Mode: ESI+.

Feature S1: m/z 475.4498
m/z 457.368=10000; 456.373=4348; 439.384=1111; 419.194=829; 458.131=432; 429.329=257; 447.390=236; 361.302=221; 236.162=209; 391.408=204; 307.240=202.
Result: The ion is C32H59O2+. This scan alone may not settle the call. Much of the strong signal is not assigned to this ion. Retention 492 s.

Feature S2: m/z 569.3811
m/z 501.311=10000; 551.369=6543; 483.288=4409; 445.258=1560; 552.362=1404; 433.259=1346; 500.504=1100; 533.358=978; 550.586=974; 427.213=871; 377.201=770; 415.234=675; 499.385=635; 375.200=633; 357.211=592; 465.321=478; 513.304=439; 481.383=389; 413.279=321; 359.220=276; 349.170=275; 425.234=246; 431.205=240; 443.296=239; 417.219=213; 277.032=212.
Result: The ion is C35H53O6+. This scan alone may not settle the call. Much of the strong signal is not assigned to this ion. Retention 430 s.

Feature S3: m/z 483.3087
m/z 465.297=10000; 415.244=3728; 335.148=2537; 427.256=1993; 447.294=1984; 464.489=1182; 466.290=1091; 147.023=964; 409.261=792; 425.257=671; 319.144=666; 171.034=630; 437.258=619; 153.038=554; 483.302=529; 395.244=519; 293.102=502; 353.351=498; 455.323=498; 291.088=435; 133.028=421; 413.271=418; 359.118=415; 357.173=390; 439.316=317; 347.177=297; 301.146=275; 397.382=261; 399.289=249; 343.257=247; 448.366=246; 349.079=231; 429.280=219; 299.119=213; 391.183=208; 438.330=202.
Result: The ion is C30H43O5+. This scan alone may not settle the call. Retention 451 s.

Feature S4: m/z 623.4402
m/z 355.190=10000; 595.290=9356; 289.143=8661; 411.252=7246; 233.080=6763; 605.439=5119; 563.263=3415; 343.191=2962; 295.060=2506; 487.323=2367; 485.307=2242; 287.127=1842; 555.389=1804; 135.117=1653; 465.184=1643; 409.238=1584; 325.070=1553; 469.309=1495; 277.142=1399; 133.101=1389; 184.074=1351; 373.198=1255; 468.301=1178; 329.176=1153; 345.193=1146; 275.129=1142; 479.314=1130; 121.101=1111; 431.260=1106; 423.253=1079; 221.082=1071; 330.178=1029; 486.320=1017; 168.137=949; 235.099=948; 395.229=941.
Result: By mass alone: 135.117 C10H15+, 133.101 C10H13+, 121.101 C9H13+. No formula scored well. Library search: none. Retention 501 s.

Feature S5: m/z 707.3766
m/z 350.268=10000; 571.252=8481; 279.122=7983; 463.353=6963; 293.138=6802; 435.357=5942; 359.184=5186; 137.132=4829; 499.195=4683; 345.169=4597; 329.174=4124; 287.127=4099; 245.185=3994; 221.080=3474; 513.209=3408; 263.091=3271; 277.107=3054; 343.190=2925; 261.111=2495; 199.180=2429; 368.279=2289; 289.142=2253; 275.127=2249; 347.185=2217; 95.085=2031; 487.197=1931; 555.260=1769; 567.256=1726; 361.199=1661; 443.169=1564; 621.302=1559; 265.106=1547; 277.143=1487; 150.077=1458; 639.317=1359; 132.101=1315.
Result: By mass alone: 137.132 C10H17+, 132.101 C6H14NO2+, 95.085 C7H11+. Ranked ion formulas (unconfirmed): C33H59N2O12S+ (score 0.27, explains 100%). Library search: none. Retention 526 s.

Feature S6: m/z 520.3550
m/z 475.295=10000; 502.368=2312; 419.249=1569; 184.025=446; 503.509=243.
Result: [M+NH4]+ of C30H47O4P; best candidate, uncertain: bis(2,4-ditert-butylphenyl) ethyl phosphate, CCOP(=O)(Oc1ccc(C(C)(C)C)cc1C(C)(C)C)Oc1ccc(C(C)(C)C)cc1C(C)(C)C. This scan alone may not settle the call. Estimated probability 0.58. Retention 422 s.
Structure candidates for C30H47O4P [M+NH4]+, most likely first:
  bis(2,4-ditert-butylphenyl) ethyl phosphate, CCOP(=O)(Oc1ccc(C(C)(C)C)cc1C(C)(C)C)Oc1ccc(C(C)(C)C)cc1C(C)(C)C (58%)
  not listed (42%)
Annotated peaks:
  m/z 475.295 C28H44O4P+ (C2H7N lost)

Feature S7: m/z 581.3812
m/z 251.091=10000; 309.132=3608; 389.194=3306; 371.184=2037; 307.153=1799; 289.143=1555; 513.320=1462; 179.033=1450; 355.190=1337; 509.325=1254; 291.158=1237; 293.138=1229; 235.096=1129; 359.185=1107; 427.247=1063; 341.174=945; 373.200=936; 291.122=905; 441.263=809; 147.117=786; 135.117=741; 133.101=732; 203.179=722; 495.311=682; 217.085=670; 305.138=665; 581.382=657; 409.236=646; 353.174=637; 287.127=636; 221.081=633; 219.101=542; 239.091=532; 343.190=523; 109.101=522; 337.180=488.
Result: Tentative composition C36H53O6+. Estimated probability 0.58. Retention 468 s.
Annotated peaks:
  m/z 581.382 precursor
  m/z 513.320 C31H45O6+ (C5H8 lost)
  m/z 509.325 C32H45O5+ (C4H8O lost)
  m/z 495.311 C31H43O5+ (C5H10O lost)
  m/z 441.263 C27H37O5+
  m/z 427.247 C26H35O5+
  m/z 409.236 C26H33O4+
  m/z 389.194 C22H29O6+
  m/z 373.200 C22H29O5+
  m/z 371.184 C22H27O5+
  m/z 359.185 C21H27O5+
  m/z 355.190 C22H27O4+
  m/z 353.174 C22H25O4+
  m/z 343.190 C21H27O4+
  m/z 341.174 C21H25O4+
  m/z 309.132 C16H21O6+
  m/z 307.153 C17H23O5+
  m/z 305.138 C17H21O5+
  m/z 293.138 C16H21O5+
  m/z 291.158 C17H23O4+
  m/z 291.122 C16H19O5+
  m/z 289.143 C17H21O4+
  m/z 287.127 C17H19O4+
  m/z 251.091 C13H15O5+
  m/z 239.091 C12H15O5+
  m/z 235.096 C13H15O4+
  m/z 221.081 C12H13O4+
  m/z 219.101 C13H15O3+
  m/z 217.085 C13H13O3+
  m/z 203.179 C15H23+
  m/z 179.033 C9H7O4+
  m/z 147.117 C11H15+
  m/z 135.117 C10H15+
  m/z 133.101 C10H13+
  m/z 109.101 C8H13+

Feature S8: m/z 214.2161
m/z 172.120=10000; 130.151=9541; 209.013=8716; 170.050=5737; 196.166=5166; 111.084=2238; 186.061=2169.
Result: Tentative composition C13H28NO+. This scan alone may not settle the call. Much of the strong signal is not assigned to this ion. Retention 443 s.

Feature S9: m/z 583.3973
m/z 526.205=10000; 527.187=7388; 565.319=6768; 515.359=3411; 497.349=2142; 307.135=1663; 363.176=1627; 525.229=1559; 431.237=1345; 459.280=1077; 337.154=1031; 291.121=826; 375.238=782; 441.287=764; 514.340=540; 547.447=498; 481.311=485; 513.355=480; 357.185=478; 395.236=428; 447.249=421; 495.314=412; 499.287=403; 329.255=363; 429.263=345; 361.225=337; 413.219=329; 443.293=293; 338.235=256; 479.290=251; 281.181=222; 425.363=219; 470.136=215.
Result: Tentative composition C36H55O6+. This scan alone may not settle the call. Much of the strong signal is not assigned to this ion. Retention 486 s.

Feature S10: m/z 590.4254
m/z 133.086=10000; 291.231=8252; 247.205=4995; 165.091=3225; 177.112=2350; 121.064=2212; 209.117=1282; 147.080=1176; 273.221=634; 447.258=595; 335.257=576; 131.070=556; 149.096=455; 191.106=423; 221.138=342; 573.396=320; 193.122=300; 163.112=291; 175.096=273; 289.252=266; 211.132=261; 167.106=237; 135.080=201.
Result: [M+NH4]+ of C31H56O9; a weak lead is CCCCCCCCCc1ccc(OCCOCCOCCOCCOCCOCCOCCOCCO)cc1 or something close to it. Estimated probability 0.52. Retention 410 s.
Structure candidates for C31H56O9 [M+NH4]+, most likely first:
  CCCCCCCCCc1ccc(OCCOCCOCCOCCOCCOCCOCCOCCO)cc1 (32%)
  CCCCCCC(C)(C)c1ccc(OCCOCCOCCOCCOCCOCCOCCOCCO)cc1 (6%)
  CCC(C)CCC(CC)c1ccc(OCCOCCOCCOCCOCCOCCOCCOCCO)cc1 (4%)
  CCCCC(CCCC)c1ccc(OCCOCCOCCOCCOCCOCCOCCOCCO)cc1 (4%)
  CCCCCC(C)(CC)c1ccc(OCCOCCOCCOCCOCCOCCOCCOCCO)cc1 (3%)
  not listed (51%)
Annotated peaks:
  m/z 447.258 C22H39O9+
  m/z 291.231 C19H31O2+
  m/z 273.221 C19H29O+
  m/z 247.205 C17H27O+
  m/z 209.117 C12H17O3+
  m/z 191.106 C12H15O2+
  m/z 165.091 C10H13O2+
  m/z 149.096 C10H13O+
  m/z 147.080 C10H11O+
  m/z 131.070 C6H11O3+
  m/z 121.064 C8H9O+

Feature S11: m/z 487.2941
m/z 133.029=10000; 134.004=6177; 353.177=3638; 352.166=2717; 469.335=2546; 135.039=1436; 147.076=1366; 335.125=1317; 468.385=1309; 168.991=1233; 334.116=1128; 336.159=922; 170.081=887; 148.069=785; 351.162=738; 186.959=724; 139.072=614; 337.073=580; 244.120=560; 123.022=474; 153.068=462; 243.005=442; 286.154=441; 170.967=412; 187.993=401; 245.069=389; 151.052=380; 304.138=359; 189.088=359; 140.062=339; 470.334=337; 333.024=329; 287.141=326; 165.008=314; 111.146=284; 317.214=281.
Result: By mass alone: 170.081 C8H12NO3+, 147.076 C5H11N2O3+. No formula scored well. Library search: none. Retention 465 s.

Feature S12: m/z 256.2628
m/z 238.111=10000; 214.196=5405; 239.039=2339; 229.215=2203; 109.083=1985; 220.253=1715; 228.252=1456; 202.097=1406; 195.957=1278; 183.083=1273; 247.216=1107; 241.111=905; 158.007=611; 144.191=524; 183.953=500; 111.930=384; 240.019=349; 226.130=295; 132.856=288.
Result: Tentative composition C16H34NO+. This scan alone may not settle the call. Much of the strong signal is not assigned to this ion. Retention 537 s.

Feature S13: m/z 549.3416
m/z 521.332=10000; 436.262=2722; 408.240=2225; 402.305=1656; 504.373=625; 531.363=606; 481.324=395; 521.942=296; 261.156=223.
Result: The ion is C32H45N4O4+. This scan alone may not settle the call. Retention 439 s.

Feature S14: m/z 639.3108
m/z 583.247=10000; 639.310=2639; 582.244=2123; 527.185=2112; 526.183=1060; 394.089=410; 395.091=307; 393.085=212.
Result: Precursor loses C4H8 to 583.247. Ranked ion formulas (unconfirmed): C34H48NaO10+ (score 0.36, explains 69%). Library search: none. Retention 486 s.

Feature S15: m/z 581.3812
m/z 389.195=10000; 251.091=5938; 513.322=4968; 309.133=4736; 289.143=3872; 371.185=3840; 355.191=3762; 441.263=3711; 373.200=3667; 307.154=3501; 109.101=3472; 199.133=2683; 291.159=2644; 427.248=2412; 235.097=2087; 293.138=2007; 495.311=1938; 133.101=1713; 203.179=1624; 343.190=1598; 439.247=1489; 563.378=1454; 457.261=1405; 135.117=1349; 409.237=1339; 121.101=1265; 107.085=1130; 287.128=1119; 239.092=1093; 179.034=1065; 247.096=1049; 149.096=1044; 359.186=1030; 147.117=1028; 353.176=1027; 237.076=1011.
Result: Tentative composition C36H53O6+. Estimated probability 0.58. Retention 445 s.
Annotated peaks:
  m/z 513.322 C31H45O6+ (C5H8 lost)
  m/z 495.311 C31H43O5+ (C5H10O lost)
  m/z 441.263 C27H37O5+
  m/z 439.247 C27H35O5+
  m/z 427.248 C26H35O5+
  m/z 409.237 C26H33O4+
  m/z 389.195 C22H29O6+
  m/z 373.200 C22H29O5+
  m/z 371.185 C22H27O5+
  m/z 355.191 C22H27O4+
  m/z 343.190 C21H27O4+
  m/z 309.133 C16H21O6+
  m/z 307.154 C17H23O5+
  m/z 293.138 C16H21O5+
  m/z 291.159 C17H23O4+
  m/z 289.143 C17H21O4+
  m/z 287.128 C17H19O4+
  m/z 251.091 C13H15O5+
  m/z 247.096 C14H15O4+
  m/z 237.076 C12H13O5+
  m/z 235.097 C13H15O4+
  m/z 203.179 C15H23+
  m/z 199.133 C11H19O3+
  m/z 179.034 C9H7O4+
  m/z 149.096 C10H13O+
  m/z 147.117 C11H15+
  m/z 135.117 C10H15+
  m/z 133.101 C10H13+
  m/z 121.101 C9H13+
  m/z 109.101 C8H13+
  m/z 107.085 C8H11+

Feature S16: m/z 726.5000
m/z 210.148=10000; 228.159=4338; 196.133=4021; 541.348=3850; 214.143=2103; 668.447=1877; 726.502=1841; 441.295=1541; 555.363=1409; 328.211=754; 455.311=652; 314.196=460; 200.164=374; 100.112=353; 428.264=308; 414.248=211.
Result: Tentative composition C37H68N5O9+. This ion alone may not settle the call. Estimated probability 0.83. Retention 405 s.
Annotated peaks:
  m/z 726.502 precursor
  m/z 668.447 C35H62N3O9+ (C2H6N2 lost)
  m/z 555.363 C29H51N2O8+
  m/z 541.348 C28H49N2O8+
  m/z 455.311 C24H43N2O6+
  m/z 441.295 C23H41N2O6+
  m/z 328.211 C17H30NO5+
  m/z 228.159 C12H22NO3+
  m/z 214.143 C11H20NO3+
  m/z 210.148 C12H20NO2+
  m/z 196.133 C11H18NO2+

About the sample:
Source given for the study: soil microbial community
Mass spectrometer: LTQ Orbitrap Velos Pro
Study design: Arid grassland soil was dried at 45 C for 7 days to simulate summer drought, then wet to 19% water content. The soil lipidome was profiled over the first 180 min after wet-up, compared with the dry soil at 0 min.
Material: arid grassland soil
Method: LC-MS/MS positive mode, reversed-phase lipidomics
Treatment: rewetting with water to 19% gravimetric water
Time: 90 min after wet-up
Title: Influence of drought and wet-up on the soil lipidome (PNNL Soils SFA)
